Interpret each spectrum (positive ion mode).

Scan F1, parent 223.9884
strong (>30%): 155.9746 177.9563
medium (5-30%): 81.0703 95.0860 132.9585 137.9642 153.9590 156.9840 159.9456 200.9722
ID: Likely inorganic or metal-containing ion. Retention time: 6.4 min.

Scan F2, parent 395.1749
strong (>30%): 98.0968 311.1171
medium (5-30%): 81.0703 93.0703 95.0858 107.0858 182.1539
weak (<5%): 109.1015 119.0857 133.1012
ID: Low-mass fragments fit 107.0858 C8H11+, 98.0968 C6H12N+, 95.0858 C7H11+, 93.0703 C7H9+, 81.0703 C6H9+. Retention time: 6.4 min.

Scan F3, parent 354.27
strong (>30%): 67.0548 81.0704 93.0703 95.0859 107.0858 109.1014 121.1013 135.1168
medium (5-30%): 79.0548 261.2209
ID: Low-mass fragments fit 109.1014 C8H13+, 107.0858 C8H11+, 95.0859 C7H11+, 93.0703 C7H9+, 81.0704 C6H9+, 79.0548 C6H7+, 67.0548 C5H7+. Retention time: 6.4 min.

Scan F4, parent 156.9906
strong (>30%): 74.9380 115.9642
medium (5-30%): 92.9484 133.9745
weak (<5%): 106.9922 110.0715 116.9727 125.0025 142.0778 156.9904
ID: Likely inorganic or metal-containing ion. Retention time: 6.5 min.

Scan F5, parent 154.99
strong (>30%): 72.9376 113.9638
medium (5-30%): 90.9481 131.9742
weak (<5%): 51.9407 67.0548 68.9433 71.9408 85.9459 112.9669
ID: Likely inorganic or metal-containing ion. Retention time: 6.5 min.

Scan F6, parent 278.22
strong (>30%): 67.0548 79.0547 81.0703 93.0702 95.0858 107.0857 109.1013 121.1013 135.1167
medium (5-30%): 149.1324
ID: Best ion formula, uncertain: C18H29O2+. The selected precursor is its M+1 isotope peak. Retention time: 6.5 min.

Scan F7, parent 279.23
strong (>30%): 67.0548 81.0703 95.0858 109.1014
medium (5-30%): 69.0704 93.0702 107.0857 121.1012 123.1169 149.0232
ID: Low-mass fragments fit 123.1169 C9H15+, 69.0704 C5H9+, 67.0548 C5H7+. Retention time: 6.5 min.

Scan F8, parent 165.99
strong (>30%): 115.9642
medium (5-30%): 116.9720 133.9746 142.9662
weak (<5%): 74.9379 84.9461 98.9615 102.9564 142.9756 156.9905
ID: Likely inorganic or metal-containing ion. Retention time: 6.5 min.

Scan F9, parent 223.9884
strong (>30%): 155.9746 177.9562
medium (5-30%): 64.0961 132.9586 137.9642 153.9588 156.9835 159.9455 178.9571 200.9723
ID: Likely inorganic or metal-containing ion. Retention time: 6.5 min.

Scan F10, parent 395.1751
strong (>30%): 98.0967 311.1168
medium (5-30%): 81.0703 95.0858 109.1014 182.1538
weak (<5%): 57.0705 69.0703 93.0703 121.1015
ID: Low-mass fragments fit 109.1014 C8H13+, 98.0967 C6H12N+, 95.0858 C7H11+, 81.0703 C6H9+. Retention time: 6.5 min.

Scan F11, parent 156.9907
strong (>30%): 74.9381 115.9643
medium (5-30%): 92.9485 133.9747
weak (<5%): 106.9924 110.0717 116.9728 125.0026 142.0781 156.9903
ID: Likely inorganic or metal-containing ion. Retention time: 6.5 min.

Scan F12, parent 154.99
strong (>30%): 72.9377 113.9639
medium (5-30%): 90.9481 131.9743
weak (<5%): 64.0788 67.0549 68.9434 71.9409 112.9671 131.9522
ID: Likely inorganic or metal-containing ion. Retention time: 6.5 min.

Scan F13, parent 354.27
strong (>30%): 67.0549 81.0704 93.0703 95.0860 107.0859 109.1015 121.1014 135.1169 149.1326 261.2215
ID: Low-mass fragments fit 149.1326 C11H17+, 109.1015 C8H13+, 107.0859 C8H11+, 95.0860 C7H11+, 93.0703 C7H9+, 81.0704 C6H9+, 67.0549 C5H7+. Retention time: 6.5 min.

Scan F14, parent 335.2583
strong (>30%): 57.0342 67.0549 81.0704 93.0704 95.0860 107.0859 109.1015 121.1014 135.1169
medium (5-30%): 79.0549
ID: Low-mass fragments fit 109.1015 C8H13+, 107.0859 C8H11+, 95.0860 C7H11+, 93.0704 C7H9+, 81.0704 C6H9+, 79.0549 C6H7+, 67.0549 C5H7+, 57.0342 C3H5O+. Retention time: 6.5 min.

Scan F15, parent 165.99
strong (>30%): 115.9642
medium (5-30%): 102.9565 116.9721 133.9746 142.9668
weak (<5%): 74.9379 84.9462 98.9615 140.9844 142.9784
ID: Likely inorganic or metal-containing ion. Retention time: 6.6 min.

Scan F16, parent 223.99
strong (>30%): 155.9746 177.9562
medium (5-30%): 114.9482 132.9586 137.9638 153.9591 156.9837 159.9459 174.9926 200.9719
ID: Likely inorganic or metal-containing ion. Retention time: 6.6 min.

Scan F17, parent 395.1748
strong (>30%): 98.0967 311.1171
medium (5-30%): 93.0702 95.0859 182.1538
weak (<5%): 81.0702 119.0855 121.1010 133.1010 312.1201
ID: Low-mass fragments fit 98.0967 C6H12N+, 95.0859 C7H11+, 93.0702 C7H9+. Retention time: 6.6 min.

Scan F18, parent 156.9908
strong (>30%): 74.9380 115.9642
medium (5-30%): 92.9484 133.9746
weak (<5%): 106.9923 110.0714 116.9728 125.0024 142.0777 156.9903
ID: Likely inorganic or metal-containing ion. Retention time: 6.6 min.

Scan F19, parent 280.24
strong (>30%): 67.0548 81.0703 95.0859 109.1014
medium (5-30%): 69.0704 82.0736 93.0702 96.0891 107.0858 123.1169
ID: Low-mass fragments fit 123.1169 C9H15+, 109.1014 C8H13+, 107.0858 C8H11+, 95.0859 C7H11+, 93.0702 C7H9+, 81.0703 C6H9+, 69.0704 C5H9+, 67.0548 C5H7+. Retention time: 6.6 min.

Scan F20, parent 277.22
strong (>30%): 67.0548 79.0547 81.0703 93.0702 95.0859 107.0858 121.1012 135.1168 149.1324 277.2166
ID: Low-mass fragments fit 67.0548 C5H7+. Retention time: 6.6 min.

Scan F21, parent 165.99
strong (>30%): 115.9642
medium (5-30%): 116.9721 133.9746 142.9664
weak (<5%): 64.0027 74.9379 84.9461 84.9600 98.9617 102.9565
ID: Likely inorganic or metal-containing ion. Retention time: 6.6 min.

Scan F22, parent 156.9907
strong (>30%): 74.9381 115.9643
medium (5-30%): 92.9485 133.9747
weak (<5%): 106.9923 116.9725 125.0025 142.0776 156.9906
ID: Likely inorganic or metal-containing ion. Retention time: 6.6 min.

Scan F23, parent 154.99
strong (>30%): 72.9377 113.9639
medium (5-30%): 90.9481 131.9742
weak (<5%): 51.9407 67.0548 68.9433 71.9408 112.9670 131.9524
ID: Likely inorganic or metal-containing ion. Retention time: 6.6 min.

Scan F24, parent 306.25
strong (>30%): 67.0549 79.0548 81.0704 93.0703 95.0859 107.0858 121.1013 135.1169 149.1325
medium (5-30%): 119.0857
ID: Low-mass fragments fit 95.0859 C7H11+, 93.0703 C7H9+, 81.0704 C6H9+, 79.0548 C6H7+, 67.0549 C5H7+. Retention time: 6.6 min.

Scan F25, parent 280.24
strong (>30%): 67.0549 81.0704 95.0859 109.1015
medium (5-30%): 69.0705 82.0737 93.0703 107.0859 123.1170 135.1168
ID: Low-mass fragments fit 123.1170 C9H15+, 109.1015 C8H13+, 107.0859 C8H11+, 95.0859 C7H11+, 93.0703 C7H9+, 81.0704 C6H9+, 69.0705 C5H9+, 67.0549 C5H7+. Retention time: 6.6 min.

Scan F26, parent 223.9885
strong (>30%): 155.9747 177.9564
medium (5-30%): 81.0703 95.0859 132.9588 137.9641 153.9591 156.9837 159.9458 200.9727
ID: Likely inorganic or metal-containing ion. Retention time: 6.6 min.

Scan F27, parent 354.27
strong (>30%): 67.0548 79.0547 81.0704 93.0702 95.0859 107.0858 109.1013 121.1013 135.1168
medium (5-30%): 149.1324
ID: Best ion formula, uncertain: C21H37O4+. The selected precursor is its M+1 isotope peak. Retention time: 6.7 min.

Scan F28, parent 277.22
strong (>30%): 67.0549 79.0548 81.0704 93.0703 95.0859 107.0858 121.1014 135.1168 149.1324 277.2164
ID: Low-mass fragments fit 67.0549 C5H7+. Retention time: 6.7 min.

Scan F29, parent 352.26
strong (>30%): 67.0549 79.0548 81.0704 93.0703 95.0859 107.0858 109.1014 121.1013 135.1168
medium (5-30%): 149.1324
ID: Low-mass fragments fit 149.1324 C11H17+, 109.1014 C8H13+, 107.0858 C8H11+, 95.0859 C7H11+, 93.0703 C7H9+, 81.0704 C6H9+, 79.0548 C6H7+, 67.0549 C5H7+. Retention time: 6.7 min.

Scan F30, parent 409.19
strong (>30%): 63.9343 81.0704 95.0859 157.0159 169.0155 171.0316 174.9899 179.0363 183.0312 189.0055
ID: Likely metal adduct ion. This scan alone may not settle the call. Retention time: 6.7 min.

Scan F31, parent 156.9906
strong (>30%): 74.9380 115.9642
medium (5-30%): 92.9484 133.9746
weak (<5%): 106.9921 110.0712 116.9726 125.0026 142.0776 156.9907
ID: Likely inorganic or metal-containing ion. Retention time: 6.7 min.

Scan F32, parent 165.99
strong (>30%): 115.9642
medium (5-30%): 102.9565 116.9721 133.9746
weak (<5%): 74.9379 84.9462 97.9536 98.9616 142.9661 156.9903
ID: Likely inorganic or metal-containing ion. Retention time: 6.7 min.

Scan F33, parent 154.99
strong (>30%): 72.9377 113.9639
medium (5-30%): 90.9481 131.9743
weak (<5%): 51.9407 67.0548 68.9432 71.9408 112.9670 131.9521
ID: Likely inorganic or metal-containing ion. Retention time: 6.7 min.

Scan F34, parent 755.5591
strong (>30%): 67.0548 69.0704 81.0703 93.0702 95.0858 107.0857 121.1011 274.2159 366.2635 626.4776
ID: Low-mass fragments fit 107.0857 C8H11+, 95.0858 C7H11+, 93.0702 C7H9+, 81.0703 C6H9+, 69.0704 C5H9+, 67.0548 C5H7+. Retention time: 6.7 min.

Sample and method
Source: Euphorbiaceae
Instrument: Q-Exactive Plus
Preparation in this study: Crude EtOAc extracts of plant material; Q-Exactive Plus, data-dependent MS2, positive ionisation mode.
Material: plant crude extract
Method: Q-Exactive Plus, ddMS2, positive mode
Extract: ethyl acetate
Setting: New Caledonia
Study: New Caledonian Euphorbiaceae part1
Accession: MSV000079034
